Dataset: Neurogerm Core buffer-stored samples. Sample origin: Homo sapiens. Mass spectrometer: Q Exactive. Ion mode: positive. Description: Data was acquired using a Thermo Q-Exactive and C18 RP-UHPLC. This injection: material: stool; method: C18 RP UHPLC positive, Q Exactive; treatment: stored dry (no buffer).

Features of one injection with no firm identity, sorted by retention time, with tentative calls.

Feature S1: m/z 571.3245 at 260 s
* 571.3255;100% = C32H44N4NaO4+ precursor
* 322.1645;75%
* 321.1569;61%
* 323.1721;57%
* 446.2411;52% = C25H33N3NaO3+
* 148.0732;52% = C7H11NNaO+
* 448.2568;41% = C25H35N3NaO3+
* 202.0837;24% = C10H13NNaO2+
* 447.2480;23% = C25H34N3NaO3+•
* 402.2513;17% = C24H33N3NaO+
* 277.1670;16%
* 315.1672;14% = C16H24N2NaO3+
* 327.1674;10% = C17H24N2NaO3+
* 278.1740;7%
* 269.1619;6%
* 180.1017;6% = C10H14NO2+
* 527.3367;6% = C31H44N4NaO2+
* 146.0577;6% = C7H9NNaO+
* 255.1856;6% = C17H23N2+
* 403.2573;5%
* 449.2597;5%
* 267.1465;4%
* 281.1623;4%
* 324.1761;4%
* 126.0914;3%
* 168.1020;2%
* 147.0653;2%
* 83.0854;2%
* 404.2655;2%
* 279.1459;2%
* 279.1811;2%
-> Best ion formula, uncertain: C32H44N4NaO4+.

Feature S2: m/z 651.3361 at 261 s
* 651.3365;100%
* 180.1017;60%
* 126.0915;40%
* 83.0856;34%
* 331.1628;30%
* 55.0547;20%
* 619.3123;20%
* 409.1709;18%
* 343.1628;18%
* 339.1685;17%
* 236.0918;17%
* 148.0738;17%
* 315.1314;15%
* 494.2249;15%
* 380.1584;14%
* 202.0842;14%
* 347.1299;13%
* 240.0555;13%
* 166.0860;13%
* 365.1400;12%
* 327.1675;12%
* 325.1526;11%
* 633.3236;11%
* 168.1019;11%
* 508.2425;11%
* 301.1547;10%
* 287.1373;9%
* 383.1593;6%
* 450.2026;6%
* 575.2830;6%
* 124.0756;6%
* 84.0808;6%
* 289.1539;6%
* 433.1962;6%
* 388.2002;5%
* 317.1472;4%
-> Losses from the precursor: CH4O to 619.3123. Small ions: 126.0915 C7H12NO+, 124.0756 C7H10NO+, 84.0808 C5H10N+, 83.0856 C6H11+, 55.0547 C4H7+. No formula scored well. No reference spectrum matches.

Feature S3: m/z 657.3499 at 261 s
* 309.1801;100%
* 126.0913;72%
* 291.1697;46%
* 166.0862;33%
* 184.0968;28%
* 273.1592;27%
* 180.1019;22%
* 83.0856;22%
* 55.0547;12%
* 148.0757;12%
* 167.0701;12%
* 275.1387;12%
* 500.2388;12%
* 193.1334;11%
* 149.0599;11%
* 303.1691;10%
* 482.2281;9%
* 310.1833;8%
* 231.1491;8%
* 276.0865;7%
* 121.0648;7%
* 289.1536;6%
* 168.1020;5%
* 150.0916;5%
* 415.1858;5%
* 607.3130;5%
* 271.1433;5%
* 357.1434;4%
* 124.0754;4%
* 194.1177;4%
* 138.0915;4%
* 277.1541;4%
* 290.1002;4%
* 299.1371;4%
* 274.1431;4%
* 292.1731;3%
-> Small ions: 121.0648 C8H9O+, 83.0856 C6H11+, 55.0547 C4H7+. No formula scored well. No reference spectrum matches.

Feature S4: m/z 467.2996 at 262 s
* 99.0804;100% = C6H11O+
* 81.0700;94% = C6H9+
* 85.0648;38% = C5H9O+
* 126.0913;21%
* 83.0855;21% = C6H11+
* 133.1010;20% = C10H13+
* 95.0855;20% = C7H11+
* 69.0701;20% = C5H9+
* 107.0491;18% = C7H7O+
* 180.1017;18%
* 159.1166;17% = C12H15+
* 145.1010;16% = C11H13+
* 55.0547;15% = C4H7+
* 107.0854;14% = C8H11+
* 119.0852;14% = C9H11+
* 147.1168;13% = C11H15+
* 157.1012;13% = C12H13+
* 133.0650;13% = C9H9O+
* 93.0699;12% = C7H9+
* 175.1116;12% = C12H15O+
* 97.0649;12% = C6H9O+
* 413.2676;12% = C26H37O4+
* 131.0856;12% = C10H11+
* 121.1012;11% = C9H13+
* 79.0545;10% = C6H7+
* 171.1168;10% = C13H15+
* 105.0699;10% = C8H9+
* 109.0645;10% = C7H9O+
* 168.1021;10%
* 223.1305;9%
* 297.1844;9%
* 67.0546;9% = C5H7+
* 143.0855;9% = C11H11+
* 173.1323;8% = C13H17+
* 169.1013;8% = C13H13+
* 135.1167;8% = C10H15+
-> Best ion formula, uncertain: C26H43O7+.

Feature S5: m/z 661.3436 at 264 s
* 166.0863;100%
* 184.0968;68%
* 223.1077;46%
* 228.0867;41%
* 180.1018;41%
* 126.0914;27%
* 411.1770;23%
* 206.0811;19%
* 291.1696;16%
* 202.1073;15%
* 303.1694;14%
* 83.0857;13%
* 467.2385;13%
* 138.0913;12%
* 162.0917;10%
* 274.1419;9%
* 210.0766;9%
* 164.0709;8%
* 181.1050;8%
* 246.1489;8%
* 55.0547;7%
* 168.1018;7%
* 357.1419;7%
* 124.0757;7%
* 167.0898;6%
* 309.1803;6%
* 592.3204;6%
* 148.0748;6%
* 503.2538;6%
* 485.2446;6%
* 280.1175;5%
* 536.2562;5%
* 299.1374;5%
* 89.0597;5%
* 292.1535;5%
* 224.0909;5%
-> Small ions: 126.0914 C7H12NO+, 124.0757 C7H10NO+, 83.0857 C6H11+, 55.0547 C4H7+. No formula scored well. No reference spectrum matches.

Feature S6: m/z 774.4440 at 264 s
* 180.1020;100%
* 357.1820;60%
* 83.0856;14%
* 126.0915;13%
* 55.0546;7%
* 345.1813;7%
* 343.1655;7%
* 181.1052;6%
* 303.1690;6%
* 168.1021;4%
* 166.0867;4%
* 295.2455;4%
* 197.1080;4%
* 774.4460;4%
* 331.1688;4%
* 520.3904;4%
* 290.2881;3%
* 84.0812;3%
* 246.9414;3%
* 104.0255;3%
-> Small ions: 126.0915 C7H12NO+, 83.0856 C6H11+, 55.0546 C4H7+. No formula scored well. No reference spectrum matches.

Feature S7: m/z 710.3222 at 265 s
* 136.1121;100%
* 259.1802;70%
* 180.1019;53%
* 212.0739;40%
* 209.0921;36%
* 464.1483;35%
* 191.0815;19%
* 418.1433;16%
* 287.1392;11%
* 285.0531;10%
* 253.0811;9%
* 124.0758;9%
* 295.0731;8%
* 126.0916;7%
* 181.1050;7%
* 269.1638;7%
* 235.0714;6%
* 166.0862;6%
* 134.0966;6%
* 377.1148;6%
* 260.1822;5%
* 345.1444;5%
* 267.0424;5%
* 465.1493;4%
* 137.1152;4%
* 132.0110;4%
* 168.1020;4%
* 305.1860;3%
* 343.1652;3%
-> Small ions: 136.1121 C9H14N+, 134.0966 C9H12N+, 126.0916 C7H12NO+, 124.0758 C7H10NO+. No formula scored well. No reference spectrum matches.

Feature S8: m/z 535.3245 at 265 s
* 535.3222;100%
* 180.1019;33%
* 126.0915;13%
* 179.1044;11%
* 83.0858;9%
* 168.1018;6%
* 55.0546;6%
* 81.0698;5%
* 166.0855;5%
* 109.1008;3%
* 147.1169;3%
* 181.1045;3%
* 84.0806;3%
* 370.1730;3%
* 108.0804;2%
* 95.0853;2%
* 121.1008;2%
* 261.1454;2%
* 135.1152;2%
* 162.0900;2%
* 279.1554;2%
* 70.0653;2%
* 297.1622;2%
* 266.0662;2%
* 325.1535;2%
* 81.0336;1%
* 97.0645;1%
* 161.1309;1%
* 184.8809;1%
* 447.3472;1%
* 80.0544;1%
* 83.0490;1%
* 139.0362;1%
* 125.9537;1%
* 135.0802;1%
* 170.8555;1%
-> Small ions: 147.1169 C11H15+, 126.0915 C7H12NO+, 121.1008 C9H13+, 109.1008 C8H13+, 108.0804 C7H10N+, 95.0853 C7H11+, 84.0806 C5H10N+, 83.0858 C6H11+, 81.0698 C6H9+, 55.0546 C4H7+. No formula scored well. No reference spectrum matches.

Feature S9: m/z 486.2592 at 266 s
* 486.2598;100% = C26H36N3O6+ precursor
* 361.1759;43% = C19H25N2O5+
* 180.1019;22% = C10H14NO2+
* 346.1526;18% = C18H22N2O5+•
* 182.0812;18% = C9H12NO3+
* 83.0857;13% = C6H11+
* 126.0914;12% = C7H12NO+
* 140.1070;10% = C8H14NO+
* 345.1444;9% = C18H21N2O5+
* 301.1541;8% = C17H21N2O3+
* 426.2397;8% = C24H32N3O4+
* 55.0547;7% = C4H7+
* 329.1492;6% = C18H21N2O4+
* 286.1306;5% = C16H18N2O3+•
* 287.1376;5% = C16H19N2O3+
* 285.1224;5% = C16H17N2O3+
* 362.1781;4%
* 303.1704;4% = C17H23N2O3+
* 343.1666;4% = C19H23N2O4+
* 273.1239;4% = C15H17N2O3+
* 166.0864;3% = C9H12NO2+
* 168.1019;3% = C9H14NO2+
* 81.0700;3% = C6H9+
* 140.0706;3% = C7H10NO2+
* 95.0855;2% = C7H11+
* 133.1011;2% = C10H13+
* 121.1013;2% = C9H13+
* 150.0916;2%
* 347.1555;2%
* 159.1165;2%
* 164.0704;2%
* 99.0803;2%
* 108.0808;2%
* 85.0647;2%
* 194.0811;2%
* 107.0856;2%
-> Likely formula C26H35N3O6 ([M+H]+, ion C26H36N3O6+).

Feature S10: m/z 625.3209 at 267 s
* 180.1018;100% = C10H14NO2+
* 126.0913;58% = C7H12NO+
* 500.2386;53% = C26H34N3O7+
* 166.0862;53% = C9H12NO2+
* 194.1173;31% = C11H16NO2+
* 482.2276;30% = C26H32N3O6+
* 593.2921;29%
* 83.0856;28% = C6H11+
* 377.1701;26% = C19H25N2O6+
* 301.1544;25% = C17H21N2O3+
* 289.1543;25% = C16H21N2O3+
* 192.1016;24% = C11H14NO2+
* 303.1696;24% = C17H23N2O3+
* 309.1797;23% = C16H25N2O4+
* 301.1175;22% = C16H17N2O4+
* 291.1696;22% = C16H23N2O3+
* 467.2025;21%
* 273.1591;20% = C16H21N2O2+
* 334.2110;20% = C18H28N3O3+
* 168.1017;17% = C9H14NO2+
* 344.1750;16% = C22H22N3O+
* 55.0547;16% = C4H7+
* 210.1125;16% = C11H16NO3+
* 464.2188;15% = C26H30N3O5+
* 148.0755;14% = C9H10NO+
* 150.0915;13% = C9H12NO+
* 285.1243;12% = C16H17N2O3+
* 229.0971;12% = C13H13N2O2+
* 124.0759;11% = C7H10NO+
* 333.1430;11% = C17H21N2O5+
* 470.2289;11% = C25H32N3O6+
* 108.0807;11% = C7H10N+
* 468.2049;10%
* 452.1815;10% = C24H26N3O6+
* 607.3129;10% = C33H43N4O7+
* 275.1387;10% = C15H19N2O3+
-> Best ion formula, uncertain: C33H45N4O8+. The call may need more than this one scan.

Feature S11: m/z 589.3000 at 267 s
* 180.1019;100% = C10H14NO2+
* 297.1225;57% = C17H17N2O3+
* 464.2172;44% = C26H30N3O5+
* 126.0915;42% = C7H12NO+
* 589.2994;28% = C33H41N4O6+ precursor
* 83.0856;23% = C6H11+
* 168.1017;18% = C9H14NO2+
* 55.0546;15% = C4H7+
* 299.1376;13% = C17H19N2O3+
* 465.2213;12%
* 223.1442;8% = C12H19N2O2+
* 166.0862;7% = C9H12NO2+
* 181.1053;7%
* 84.0807;6% = C5H10N+
* 70.0655;6% = C4H8N+
* 420.2301;5%
* 148.0753;5% = C9H10NO+
* 293.1842;5%
* 81.0700;5% = C6H9+
* 59.0494;4% = C3H7O+
* 271.1419;4%
* 382.3817;4%
* 86.0962;4%
* 421.2472;4%
* 232.0979;3%
* 87.0849;3%
* 140.0682;3%
* 90.0631;3%
* 109.1009;3%
* 56.9138;3%
* 53.0210;3%
* 64.9492;2%
* 57.0876;2%
-> Best ion formula, uncertain: C33H41N4O6+. This ion alone may not settle the call.

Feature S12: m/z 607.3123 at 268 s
* 166.0863;100% = C9H12NO2+
* 291.1697;23% = C16H23N2O3+
* 148.0756;20% = C9H10NO+
* 301.1538;7% = C17H21N2O3+
* 180.1018;6% = C10H14NO2+
* 273.1594;6% = C16H21N2O2+
* 167.0898;5%
* 136.1121;3%
* 292.1727;2%
-> Best ion formula, uncertain: C33H43N4O7+. Likely class: Tetrapyrroles and derivatives.

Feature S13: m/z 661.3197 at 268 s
* 357.1422;100%
* 202.0838;67% = C10H13NNaO2+
* 315.1671;44%
* 180.1019;17% = C10H14NO2+
* 148.0734;16% = C7H11NNaO+
* 327.1676;14%
* 369.1420;11%
* 358.1453;10%
* 661.3177;6% = C34H46N4NaO8+ precursor
* 126.0914;6% = C7H12NO+
* 190.0837;5% = C9H13NNaO2+
* 190.0474;5% = C8H9NNaO3+
* 316.1712;4%
* 206.0814;4% = C11H12NO3+
* 303.1695;4%
* 166.0863;4% = C9H12NO2+
* 367.1634;4%
* 203.0871;3%
* 184.0731;3%
* 162.0910;2%
* 83.0855;2%
* 223.1079;2%
* 168.1016;2%
-> Best ion formula, uncertain: C34H46N4NaO8+. Likely class: Tetrapyrroles and derivatives.

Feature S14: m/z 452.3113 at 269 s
* 452.3119;100% = C24H42N3O5+ precursor
* 406.3064;54% = C23H40N3O3+
* 126.0912;8% = C7H12NO+
* 110.0713;7% = C5H8N3+
* 407.3094;6%
* 83.0856;6% = C6H11+
* 391.2961;5% = C23H39N2O3+
* 160.0758;5% = C10H10NO+
* 95.0604;4% = C5H7N2+
* 388.2942;4% = C23H38N3O2+
* 180.1018;4% = C10H14NO2+
* 55.0547;4% = C4H7+
* 81.0700;3% = C6H9+
* 311.0799;3%
* 408.3248;3%
* 168.1016;3% = C9H14NO2+
* 156.0767;3% = C6H10N3O2+
* 130.0649;2% = C9H8N+
* 118.0652;2% = C8H8N+
* 95.0854;2% = C7H11+
* 99.0801;2%
* 85.0646;2%
* 379.2961;2%
* 109.1010;2%
* 373.2843;2%
* 166.0865;2%
* 67.0545;2%
* 124.0756;1%
* 111.0550;1%
* 370.2863;1%
* 119.0854;1%
* 293.1855;1%
* 121.1012;1%
* 145.1011;1%
* 150.0915;1%
-> Likely formula C24H41N3O5 ([M+H]+, ion C24H42N3O5+).
Possible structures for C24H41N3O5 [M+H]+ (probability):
- O=C(O)CCCCCCCCCCCCCCCCC(=O)NC(Cc1cnc[nH]1)C(=O)O (in silico), p=0.17
- none of these, p=0.83

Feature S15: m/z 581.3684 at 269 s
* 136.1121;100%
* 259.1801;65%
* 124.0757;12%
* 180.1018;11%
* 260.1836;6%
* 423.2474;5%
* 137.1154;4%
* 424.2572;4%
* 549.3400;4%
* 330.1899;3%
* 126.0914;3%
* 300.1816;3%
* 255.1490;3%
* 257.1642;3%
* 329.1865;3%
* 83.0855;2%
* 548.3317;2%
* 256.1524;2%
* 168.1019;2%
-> Small ions: 136.1121 C9H14N+, 124.0757 C7H10NO+. No formula scored well. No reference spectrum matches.

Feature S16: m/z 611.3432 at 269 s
* 180.1018;100% = C10H14NO2+
* 168.1019;68% = C9H14NO2+
* 293.1852;30% = C16H25N2O3+
* 150.0913;24% = C9H12NO+
* 303.1694;16% = C17H23N2O3+
* 319.1647;14% = C17H23N2O4+
* 166.0862;14% = C9H12NO2+
* 275.1748;12% = C16H23N2O2+
* 108.0807;11% = C7H10N+
* 126.0913;7% = C7H12NO+
* 169.1054;6%
* 181.1053;5%
* 167.0897;5%
* 294.1881;5%
* 305.1845;4% = C17H25N2O3+
* 148.0755;4%
* 301.1537;4%
* 83.0856;3%
* 292.1731;2%
* 233.1647;2%
-> Best ion formula, uncertain: C33H47N4O7+. Likely class: Tetrapyrroles and derivatives.
